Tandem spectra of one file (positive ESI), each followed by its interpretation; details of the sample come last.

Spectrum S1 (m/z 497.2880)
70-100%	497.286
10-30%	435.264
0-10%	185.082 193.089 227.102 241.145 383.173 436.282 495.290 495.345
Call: Best ion formula, uncertain: C28H42NaO6+. This ion alone may not settle the call. Retention time: 8.0 min.

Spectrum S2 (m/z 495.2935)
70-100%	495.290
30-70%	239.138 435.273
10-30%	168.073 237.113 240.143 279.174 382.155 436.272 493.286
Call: Losses from the precursor: C2H4O2 to 435.273. Retention time: 8.0 min.

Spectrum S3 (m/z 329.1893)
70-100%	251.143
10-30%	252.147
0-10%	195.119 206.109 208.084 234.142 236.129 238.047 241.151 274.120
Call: Candidate ion formulas, none certain: C24H25O+ (26% of fragment height). Losses from the precursor: C6H6 to 251.143. Retention time: 8.2 min.

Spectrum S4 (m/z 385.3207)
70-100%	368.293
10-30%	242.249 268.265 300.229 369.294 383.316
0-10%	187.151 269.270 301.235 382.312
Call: C25H41N2O+; most likely C25H40N2O as [M+H]+. No structure assigned. (p = 0.77). Retention time: 8.3 min.
Peak assignments: m/z 268.265 C17H34NO+; m/z 368.293 C25H38NO+ loss of NH3

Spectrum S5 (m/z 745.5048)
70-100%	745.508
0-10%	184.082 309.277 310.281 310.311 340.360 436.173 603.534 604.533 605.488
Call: Best ion formula, uncertain: C38H74NaO12+. This ion alone may not settle the call. Retention time: 8.5 min.

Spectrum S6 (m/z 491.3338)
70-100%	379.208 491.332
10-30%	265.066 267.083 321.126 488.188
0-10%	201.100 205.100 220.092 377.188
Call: Best ion formula, uncertain: C27H48NaO6+. (p = 0.57). Retention time: 9.5 min.
Peak assignments: m/z 205.100 C16H13+; m/z 267.083 C11H16NaO6+; m/z 379.208 C19H32NaO6+; m/z 491.332 C27H48NaO6+ precursor

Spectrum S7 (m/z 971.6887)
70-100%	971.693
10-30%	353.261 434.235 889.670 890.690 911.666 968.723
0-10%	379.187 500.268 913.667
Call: Losses from the precursor: C2H4O2 to 911.666. Retention time: 11.0 min.

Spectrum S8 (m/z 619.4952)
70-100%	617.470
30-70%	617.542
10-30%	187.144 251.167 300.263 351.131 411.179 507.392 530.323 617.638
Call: Best ion formula, uncertain: C38H67O6+. This scan alone may not settle the call. Retention time: 11.2 min.

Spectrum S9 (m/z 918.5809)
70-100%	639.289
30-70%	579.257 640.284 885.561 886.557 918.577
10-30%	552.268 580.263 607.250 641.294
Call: Losses from the precursor: CH4O to 886.557. Retention time: 11.3 min.

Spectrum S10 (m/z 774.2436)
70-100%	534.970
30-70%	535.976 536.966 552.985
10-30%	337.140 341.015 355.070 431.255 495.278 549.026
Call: Best ion formula, uncertain: C33H44NO20+. This scan alone may not settle the call. Retention time: 11.4 min.

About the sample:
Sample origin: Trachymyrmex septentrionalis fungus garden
MS platform: maXis
Study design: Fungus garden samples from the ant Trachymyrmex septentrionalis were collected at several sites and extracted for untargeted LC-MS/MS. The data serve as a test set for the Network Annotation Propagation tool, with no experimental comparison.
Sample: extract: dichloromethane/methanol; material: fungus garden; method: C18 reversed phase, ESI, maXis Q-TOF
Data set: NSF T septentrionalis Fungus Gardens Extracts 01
